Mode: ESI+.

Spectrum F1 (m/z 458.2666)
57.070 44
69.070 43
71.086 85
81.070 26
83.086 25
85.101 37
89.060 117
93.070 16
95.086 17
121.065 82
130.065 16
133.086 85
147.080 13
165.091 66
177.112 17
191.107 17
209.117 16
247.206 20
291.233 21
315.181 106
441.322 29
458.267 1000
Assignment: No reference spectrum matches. Formula candidates: C23H41NO6P+, score 0.73. If right, neutral C23H40NO6P, [M+H]+. Assuming C23H41NO6P+: peaks explained: 247.206 C17H27O+, 209.117 C12H17O3+, 191.107 C12H15O2+, 165.091 C10H13O2+, 147.080 C10H11O+, 130.065 C9H8N+, 121.065 C8H9O+, 95.086 C7H11+, 93.070 C7H9+, 85.101 C6H13+, 83.086 C6H11+, 81.070 C6H9+, 71.086 C5H11+, 69.070 C5H9+, 57.070 C4H9+. It comes off at 422 s.

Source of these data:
Study organism: Alternaria
MS platform: Q Exactive
Extract: ethyl acetate
Method: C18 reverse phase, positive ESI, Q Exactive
Material: fungal culture extract
Time: 3 weeks
Study: Chemical and Genetic Fungal Diversity
